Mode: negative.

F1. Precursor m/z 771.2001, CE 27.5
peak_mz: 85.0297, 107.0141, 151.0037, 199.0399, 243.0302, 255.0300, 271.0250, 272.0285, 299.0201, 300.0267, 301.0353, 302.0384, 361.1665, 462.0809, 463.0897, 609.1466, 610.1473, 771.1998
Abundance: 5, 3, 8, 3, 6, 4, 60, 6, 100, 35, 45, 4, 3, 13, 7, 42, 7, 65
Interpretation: [M-H]- of C33H40O21; a weak lead is Quercetin 3-galactoside-7-neohesperidoside, CC1OC(OC2C(Oc3cc(O)c4c(=O)c(OC5OC(CO)C(O)C(O)C5O)c(-c5ccc(O)c(O)c5)oc4c3)OC(CO)C(O)C2O)C(O)C(O)C1O or something close to it. Class: Flavonoids.
Peak assignments: 771.1998: C33H39O21- precursor; 609.1466: C27H29O16-; 463.0897: C21H19O12-; 462.0809: C21H18O12-•; 301.0353: C15H9O7-; 243.0302: C13H7O5-; 85.0297: C4H5O2-
Ranked candidates for C33H40O21 [M-H]-: 0.20 CC1OC(Oc2c(-c3ccc(O)c(O)c3)oc3cc(OC4OC(CO)C(O)C(O)C4O)cc(O)c3c2=O)C(OC2OC(CO)C(O)C(O)C2O)C(O)C1O; 0.15 CC1OC(OC2C(Oc3c(-c4ccc(O)c(O)c4)oc4cc(OC5OC(CO)C(O)C(O)C5O)cc(O)c4c3=O)OC(CO)C(O)C2O)C(O)C(O)C1O; 0.13 Quercetin 3-galactoside-7-neohesperidoside, CC1OC(OC2C(Oc3cc(O)c4c(=O)c(OC5OC(CO)C(O)C(O)C5O)c(-c5ccc(O)c(O)c5)oc4c3)OC(CO)C(O)C2O)C(O)C(O)C1O; 0.12 quercetin 3-rutinoside-7-galactoside, CC1OC(OCC2OC(Oc3c(-c4ccc(O)c(O)c4)oc4cc(OC5OC(CO)C(O)C(O)C5O)cc(O)c4c3=O)C(O)C(O)C2O)C(O)C(O)C1O; 0.40 not listed

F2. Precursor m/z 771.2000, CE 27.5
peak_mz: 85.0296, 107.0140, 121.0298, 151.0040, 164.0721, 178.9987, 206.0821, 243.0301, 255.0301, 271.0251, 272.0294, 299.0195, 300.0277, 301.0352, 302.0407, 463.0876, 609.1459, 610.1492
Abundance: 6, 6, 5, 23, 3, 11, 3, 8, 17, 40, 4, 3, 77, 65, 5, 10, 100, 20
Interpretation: [M-H]- of C33H40O21; a weak lead is CC1OC(OCC2OC(Oc3c(-c4ccc(O)c(O)c4)oc4cc(O)cc(O)c4c3=O)C(O)C(O)C2OC2OC(CO)C(O)C(O)C2O)C(O)C(O)C1O or something close to it. Class: Flavonoids.
Peak assignments: 609.1459: C27H29O16-; 463.0876: C21H19O12-; 301.0352: C15H9O7-; 300.0277: C15H8O7-•; 243.0301: C13H7O5-; 121.0298: C7H5O2-; 85.0296: C4H5O2-

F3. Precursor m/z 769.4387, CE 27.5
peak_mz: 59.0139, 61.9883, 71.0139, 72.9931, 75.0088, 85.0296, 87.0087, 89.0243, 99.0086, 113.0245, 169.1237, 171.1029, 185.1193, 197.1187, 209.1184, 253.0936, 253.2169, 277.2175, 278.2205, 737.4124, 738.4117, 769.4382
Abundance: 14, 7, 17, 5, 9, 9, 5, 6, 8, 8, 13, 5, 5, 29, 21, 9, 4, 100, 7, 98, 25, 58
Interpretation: Ion formula probably C40H65O14-.
Peak assignments: 769.4382: C40H65O14- precursor; 737.4124: C39H61O13- (loss of CH4O); 277.2175: C18H29O2-; 253.2169: C16H29O2-; 253.0936: C9H17O8-; 209.1184: C12H17O3-; 197.1187: C11H17O3-; 185.1193: C10H17O3-; 171.1029: C9H15O3-; 169.1237: C10H17O2-; 113.0245: C5H5O3-; 99.0086: C4H3O3-; 89.0243: C3H5O3-; 87.0087: C3H3O3-; 85.0296: C4H5O2-; 75.0088: C2H3O3-; 72.9931: C2HO3-; 71.0139: C3H3O2-; 59.0139: C2H3O2-

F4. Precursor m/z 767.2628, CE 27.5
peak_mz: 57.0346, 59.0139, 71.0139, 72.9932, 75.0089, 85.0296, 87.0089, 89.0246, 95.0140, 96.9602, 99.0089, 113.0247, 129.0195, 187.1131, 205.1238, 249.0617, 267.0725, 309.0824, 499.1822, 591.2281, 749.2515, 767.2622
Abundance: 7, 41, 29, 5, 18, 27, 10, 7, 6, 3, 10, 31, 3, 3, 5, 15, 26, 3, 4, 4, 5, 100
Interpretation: C32H47O21-; most likely C32H48O21 as [M-H]-. No structure assigned.
Peak assignments: 767.2622: C32H47O21- precursor; 749.2515: C32H45O20- (loss of H2O); 499.1822: C23H31O12-; 309.0824: C11H17O10-; 267.0725: C9H15O9-; 249.0617: C9H13O8-; 205.1238: C13H17O2-; 187.1131: C13H15O-; 129.0195: C5H5O4-; 113.0247: C5H5O3-; 99.0089: C4H3O3-; 95.0140: C5H3O2-; 89.0246: C3H5O3-; 87.0089: C3H3O3-; 85.0296: C4H5O2-; 75.0089: C2H3O3-; 72.9932: C2HO3-; 71.0139: C3H3O2-; 59.0139: C2H3O2-; 57.0346: C3H5O-

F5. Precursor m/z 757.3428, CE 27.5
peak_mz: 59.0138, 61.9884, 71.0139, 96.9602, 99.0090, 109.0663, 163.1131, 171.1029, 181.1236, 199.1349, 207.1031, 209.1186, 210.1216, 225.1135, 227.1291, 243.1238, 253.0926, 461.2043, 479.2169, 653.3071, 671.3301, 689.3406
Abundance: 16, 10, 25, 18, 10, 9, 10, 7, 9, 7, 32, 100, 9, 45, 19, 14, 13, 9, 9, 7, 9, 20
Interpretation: Ion formula probably C34H58ClO16-.
Peak assignments: 689.3406: C33H53O15- (loss of CH5ClO); 671.3301: C33H51O14- (loss of CH7ClO2); 461.2043: C21H33O11-; 253.0926: C9H17O8-; 243.1238: C12H19O5-; 227.1291: C12H19O4-; 225.1135: C12H17O4-; 209.1186: C12H17O3-; 207.1031: C12H15O3-; 199.1349: C11H19O3-; 181.1236: C11H17O2-; 171.1029: C9H15O3-; 163.1131: C11H15O-; 109.0663: C7H9O-; 99.0090: C4H3O3-; 71.0139: C3H3O2-; 59.0138: C2H3O2-

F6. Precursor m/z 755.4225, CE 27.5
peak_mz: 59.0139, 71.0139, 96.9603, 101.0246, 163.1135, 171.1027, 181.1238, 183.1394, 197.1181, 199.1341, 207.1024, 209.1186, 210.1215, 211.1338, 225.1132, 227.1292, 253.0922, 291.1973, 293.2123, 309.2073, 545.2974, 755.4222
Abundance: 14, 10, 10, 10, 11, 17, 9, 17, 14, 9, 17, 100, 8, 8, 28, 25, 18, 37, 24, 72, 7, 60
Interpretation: Low-mass fragments fit 171.1027 C9H15O3-, 163.1135 C11H15O-, 101.0246 C4H5O3-, 71.0139 C3H3O2-, 59.0139 C2H3O2-. No confident formula. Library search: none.

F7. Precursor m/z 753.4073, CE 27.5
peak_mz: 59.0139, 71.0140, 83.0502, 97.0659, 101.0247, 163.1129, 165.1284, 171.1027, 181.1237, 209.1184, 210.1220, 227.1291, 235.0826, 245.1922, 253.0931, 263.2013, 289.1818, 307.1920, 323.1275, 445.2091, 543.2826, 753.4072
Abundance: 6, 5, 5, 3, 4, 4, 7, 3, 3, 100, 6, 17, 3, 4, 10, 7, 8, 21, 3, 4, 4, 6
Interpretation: Low-mass fragments fit 165.1284 C11H17O-, 83.0502 C5H7O-, 59.0139 C2H3O2-. No confident formula. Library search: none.

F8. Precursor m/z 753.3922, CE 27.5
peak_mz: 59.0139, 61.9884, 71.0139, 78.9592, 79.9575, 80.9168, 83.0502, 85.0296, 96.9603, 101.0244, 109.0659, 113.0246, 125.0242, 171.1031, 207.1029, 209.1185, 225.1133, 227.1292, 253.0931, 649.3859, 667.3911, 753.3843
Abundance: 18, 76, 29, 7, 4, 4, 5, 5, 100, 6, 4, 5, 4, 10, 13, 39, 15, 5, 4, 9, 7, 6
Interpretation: Low-mass fragments fit 171.1031 C9H15O3-, 101.0244 C4H5O3-, 85.0296 C4H5O2-, 71.0139 C3H3O2-, 59.0139 C2H3O2-. No confident formula. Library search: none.

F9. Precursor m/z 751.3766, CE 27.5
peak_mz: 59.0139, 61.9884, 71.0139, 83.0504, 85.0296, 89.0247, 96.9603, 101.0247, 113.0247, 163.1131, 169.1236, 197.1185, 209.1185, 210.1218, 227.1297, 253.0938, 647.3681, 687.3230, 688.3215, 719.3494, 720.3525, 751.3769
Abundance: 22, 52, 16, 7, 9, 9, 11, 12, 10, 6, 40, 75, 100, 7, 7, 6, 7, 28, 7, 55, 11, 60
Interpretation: Ion formula probably C35H59O17-.
Peak assignments: 751.3769: C35H59O17- precursor; 719.3494: C34H55O16- (loss of CH4O); 687.3230: C33H51O15- (loss of C2H8O2); 253.0938: C9H17O8-; 227.1297: C12H19O4-; 209.1185: C12H17O3-; 197.1185: C11H17O3-; 169.1236: C10H17O2-; 163.1131: C11H15O-; 113.0247: C5H5O3-; 101.0247: C4H5O3-; 89.0247: C3H5O3-; 85.0296: C4H5O2-; 83.0504: C5H7O-; 71.0139: C3H3O2-; 59.0139: C2H3O2-

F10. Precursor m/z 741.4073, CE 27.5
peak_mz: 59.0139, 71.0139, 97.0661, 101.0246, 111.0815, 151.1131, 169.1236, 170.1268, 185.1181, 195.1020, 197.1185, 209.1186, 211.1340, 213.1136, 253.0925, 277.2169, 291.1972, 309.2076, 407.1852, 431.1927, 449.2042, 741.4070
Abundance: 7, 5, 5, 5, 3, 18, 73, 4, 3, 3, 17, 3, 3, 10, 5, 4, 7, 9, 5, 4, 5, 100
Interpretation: C38H61O14-; most likely C38H62O14 as [M-H]-. No structure assigned.
Peak assignments: 741.4070: C38H61O14- precursor; 449.2042: C20H33O11-; 431.1927: C20H31O10-; 309.2076: C18H29O4-; 291.1972: C18H27O3-; 277.2169: C18H29O2-; 253.0925: C9H17O8-; 213.1136: C11H17O4-; 211.1340: C12H19O3-; 209.1186: C12H17O3-; 197.1185: C11H17O3-; 169.1236: C10H17O2-; 151.1131: C10H15O-; 101.0246: C4H5O3-; 97.0661: C6H9O-; 71.0139: C3H3O2-; 59.0139: C2H3O2-

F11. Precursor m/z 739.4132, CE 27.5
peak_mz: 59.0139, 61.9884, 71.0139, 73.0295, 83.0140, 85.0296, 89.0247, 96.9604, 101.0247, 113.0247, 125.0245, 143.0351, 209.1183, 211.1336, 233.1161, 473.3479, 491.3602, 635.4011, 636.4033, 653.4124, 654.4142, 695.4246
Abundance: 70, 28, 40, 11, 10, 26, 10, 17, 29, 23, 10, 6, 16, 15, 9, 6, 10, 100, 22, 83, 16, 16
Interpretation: Ion formula probably C35H63O16-.
Peak assignments: 695.4246: C34H63O14- (loss of CO2); 653.4124: C32H61O13- (loss of C3H2O3); 635.4011: C32H59O12-; 491.3602: C26H51O8-; 473.3479: C26H49O7-; 211.1336: C12H19O3-; 209.1183: C12H17O3-; 143.0351: C6H7O4-; 125.0245: C6H5O3-; 113.0247: C5H5O3-; 101.0247: C4H5O3-; 89.0247: C3H5O3-; 85.0296: C4H5O2-; 83.0140: C4H3O2-; 73.0295: C3H5O2-; 71.0139: C3H3O2-; 59.0139: C2H3O2-

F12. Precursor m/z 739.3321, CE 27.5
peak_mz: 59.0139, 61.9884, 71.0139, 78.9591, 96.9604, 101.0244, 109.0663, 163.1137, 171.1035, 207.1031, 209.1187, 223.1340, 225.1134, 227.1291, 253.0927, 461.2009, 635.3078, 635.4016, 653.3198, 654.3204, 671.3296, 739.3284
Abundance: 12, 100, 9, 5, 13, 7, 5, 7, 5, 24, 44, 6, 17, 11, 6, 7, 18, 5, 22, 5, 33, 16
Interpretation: Low-mass fragments fit 109.0663 C7H9O-, 101.0244 C4H5O3-, 71.0139 C3H3O2-, 59.0139 C2H3O2-. No confident formula. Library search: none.

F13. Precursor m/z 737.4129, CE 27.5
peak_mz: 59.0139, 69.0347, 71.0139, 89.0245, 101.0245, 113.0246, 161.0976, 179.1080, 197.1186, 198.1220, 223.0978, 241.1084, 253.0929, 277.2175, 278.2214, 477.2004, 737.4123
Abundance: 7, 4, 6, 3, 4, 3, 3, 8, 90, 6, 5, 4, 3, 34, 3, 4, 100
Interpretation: C39H61O13-; most likely C39H62O13 as [M-H]-. No structure assigned.
Peak assignments: 737.4123: C39H61O13- precursor; 277.2175: C18H29O2-; 241.1084: C12H17O5-; 223.0978: C12H15O4-; 197.1186: C11H17O3-; 179.1080: C11H15O2-; 101.0245: C4H5O3-; 71.0139: C3H3O2-; 69.0347: C4H5O-; 59.0139: C2H3O2-

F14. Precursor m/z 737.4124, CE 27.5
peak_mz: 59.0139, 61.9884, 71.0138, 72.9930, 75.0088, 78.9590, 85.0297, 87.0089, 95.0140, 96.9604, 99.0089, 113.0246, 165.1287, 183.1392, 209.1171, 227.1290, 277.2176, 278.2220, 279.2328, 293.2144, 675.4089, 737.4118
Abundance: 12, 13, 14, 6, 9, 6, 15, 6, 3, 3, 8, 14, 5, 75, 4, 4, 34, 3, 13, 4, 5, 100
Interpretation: Low-mass fragments fit 165.1287 C11H17O-, 113.0246 C5H5O3-, 99.0089 C4H3O3-, 87.0089 C3H3O3-, 85.0297 C4H5O2-, 75.0088 C2H3O3-, 72.9930 C2HO3-, 71.0138 C3H3O2-, 59.0139 C2H3O2-. Commonly read as 113.0246 (hexuronic acid or hexose fragment), though other structures fit. No confident formula. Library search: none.

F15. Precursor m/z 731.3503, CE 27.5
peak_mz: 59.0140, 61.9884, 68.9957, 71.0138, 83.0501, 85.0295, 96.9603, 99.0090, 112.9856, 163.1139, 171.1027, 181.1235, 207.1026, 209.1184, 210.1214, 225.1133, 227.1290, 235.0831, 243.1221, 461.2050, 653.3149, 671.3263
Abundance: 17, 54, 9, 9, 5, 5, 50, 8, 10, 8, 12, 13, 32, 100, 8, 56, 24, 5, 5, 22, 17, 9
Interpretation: Low-mass fragments fit 171.1027 C9H15O3-, 99.0090 C4H3O3-, 85.0295 C4H5O2-, 71.0138 C3H3O2-, 59.0140 C2H3O2-. No confident formula. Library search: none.

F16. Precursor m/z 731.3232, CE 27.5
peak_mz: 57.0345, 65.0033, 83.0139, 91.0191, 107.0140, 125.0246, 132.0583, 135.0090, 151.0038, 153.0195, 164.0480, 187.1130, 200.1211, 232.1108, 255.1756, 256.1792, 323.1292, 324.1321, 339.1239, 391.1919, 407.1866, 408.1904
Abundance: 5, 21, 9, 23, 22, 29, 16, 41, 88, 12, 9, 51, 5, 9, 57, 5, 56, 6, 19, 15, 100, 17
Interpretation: Tentative formulas, best first: C45H47O9- (score 0.76, explains 94%). Top candidate: [M-H]- of C45H48O9. Under C45H47O9-: fragments: 407.1866 C25H27O5-, 391.1919 C25H27O4-, 339.1239 C20H19O5-, 323.1292 C20H19O4-, 255.1756 C18H23O-, 187.1130 C13H15O-, 153.0195 C7H5O4-, 125.0246 C6H5O3-, 83.0139 C4H3O2-, 65.0033 C4HO-, 57.0345 C3H5O-. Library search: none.

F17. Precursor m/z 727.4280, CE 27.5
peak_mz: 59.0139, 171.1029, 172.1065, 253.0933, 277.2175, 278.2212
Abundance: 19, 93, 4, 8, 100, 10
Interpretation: Low-mass fragments fit 171.1029 C9H15O3-, 59.0139 C2H3O2-. No confident formula. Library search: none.

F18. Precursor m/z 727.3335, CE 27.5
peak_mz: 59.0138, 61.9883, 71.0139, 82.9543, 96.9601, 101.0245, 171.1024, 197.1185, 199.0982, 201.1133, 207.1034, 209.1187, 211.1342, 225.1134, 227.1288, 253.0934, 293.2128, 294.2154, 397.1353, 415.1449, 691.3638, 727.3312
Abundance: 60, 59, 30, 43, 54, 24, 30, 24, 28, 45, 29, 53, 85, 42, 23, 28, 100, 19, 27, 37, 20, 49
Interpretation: Low-mass fragments fit 101.0245 C4H5O3-, 71.0139 C3H3O2-, 59.0138 C2H3O2-. No confident formula. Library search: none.

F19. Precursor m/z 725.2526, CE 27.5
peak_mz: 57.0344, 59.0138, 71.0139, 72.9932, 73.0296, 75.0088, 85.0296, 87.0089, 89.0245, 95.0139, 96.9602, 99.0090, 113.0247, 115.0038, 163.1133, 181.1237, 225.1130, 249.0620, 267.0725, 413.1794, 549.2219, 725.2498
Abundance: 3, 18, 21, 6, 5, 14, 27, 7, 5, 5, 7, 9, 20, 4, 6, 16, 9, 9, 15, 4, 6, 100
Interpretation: Losses from the precursor: C6H8O6 to 549.2219. Low-mass fragments fit 163.1133 C11H15O-, 115.0038 C4H3O4-, 113.0247 C5H5O3-, 99.0090 C4H3O3-, 95.0139 C5H3O2-, 89.0245 C3H5O3-, 87.0089 C3H3O3-, 85.0296 C4H5O2-, 75.0088 C2H3O3-, 73.0296 C3H5O2-, 72.9932 C2HO3-, 71.0139 C3H3O2-, 59.0138 C2H3O2-, 57.0344 C3H5O-. Commonly read as 113.0247 (hexuronic acid or hexose fragment), 89.0245 (lactate), though other structures fit. Tentative formulas, best first: C31H41N4O16- (score 0.16, explains 96%). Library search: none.

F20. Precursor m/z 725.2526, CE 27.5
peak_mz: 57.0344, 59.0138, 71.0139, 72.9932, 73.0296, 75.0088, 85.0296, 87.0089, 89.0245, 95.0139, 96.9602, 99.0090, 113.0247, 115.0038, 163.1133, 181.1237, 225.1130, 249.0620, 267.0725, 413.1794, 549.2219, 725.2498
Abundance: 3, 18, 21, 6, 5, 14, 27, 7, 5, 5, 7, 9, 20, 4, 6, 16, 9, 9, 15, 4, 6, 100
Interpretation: Losses from the precursor: C6H8O6 to 549.2219. Low-mass fragments fit 163.1133 C11H15O-, 115.0038 C4H3O4-, 113.0247 C5H5O3-, 99.0090 C4H3O3-, 95.0139 C5H3O2-, 89.0245 C3H5O3-, 87.0089 C3H3O3-, 85.0296 C4H5O2-, 75.0088 C2H3O3-, 73.0296 C3H5O2-, 72.9932 C2HO3-, 71.0139 C3H3O2-, 59.0138 C2H3O2-, 57.0344 C3H5O-. Commonly read as 113.0247 (hexuronic acid or hexose fragment), 89.0245 (lactate), though other structures fit. Tentative formulas, best first: C31H41N4O16- (score 0.16, explains 96%). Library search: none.

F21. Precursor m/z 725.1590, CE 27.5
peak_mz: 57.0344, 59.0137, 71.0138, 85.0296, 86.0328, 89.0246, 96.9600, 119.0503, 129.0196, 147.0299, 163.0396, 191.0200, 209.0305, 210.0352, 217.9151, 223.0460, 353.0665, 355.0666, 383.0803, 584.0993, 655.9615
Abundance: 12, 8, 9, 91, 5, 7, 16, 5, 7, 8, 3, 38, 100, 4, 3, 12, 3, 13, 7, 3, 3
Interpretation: Low-mass fragments fit 147.0299 C5H7O5-, 129.0196 C5H5O4-, 89.0246 C3H5O3-, 85.0296 C4H5O2-, 71.0138 C3H3O2-, 59.0137 C2H3O2-, 57.0344 C3H5O-. No confident formula. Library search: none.

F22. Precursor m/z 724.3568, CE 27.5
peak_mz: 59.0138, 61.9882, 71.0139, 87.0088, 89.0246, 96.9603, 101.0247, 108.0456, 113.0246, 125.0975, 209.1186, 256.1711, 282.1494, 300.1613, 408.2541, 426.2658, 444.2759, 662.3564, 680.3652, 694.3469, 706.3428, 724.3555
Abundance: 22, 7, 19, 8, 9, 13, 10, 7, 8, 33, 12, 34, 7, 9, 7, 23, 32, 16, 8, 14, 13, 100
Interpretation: Losses from the precursor: CH2O to 694.3469. Tentative formulas, best first: C36H54NO14- (score 0.82, explains 87%); C37H58NO9S2- (score 0.11, explains 95%). Under C36H54NO14-: main product ions: 694.3469 C35H52NO13-, 680.3652 C35H54NO12-, 662.3564 C35H52NO11-, 444.2759 C26H38NO5-, 426.2658 C26H36NO4-, 408.2541 C26H34NO3-, 300.1613 C18H22NO3-, 256.1711 C17H22NO-, 209.1186 C12H17O3-, 125.0975 C8H13O-, 113.0246 C5H5O3-, 108.0456 C6H6NO-, 101.0247 C4H5O3-, 89.0246 C3H5O3-, 87.0088 C3H3O3-, 71.0139 C3H3O2-, 59.0138 C2H3O2-. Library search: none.

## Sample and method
Species named by the depositors: Rhynchosia volubilis
Acquired on: Q Exactive
Data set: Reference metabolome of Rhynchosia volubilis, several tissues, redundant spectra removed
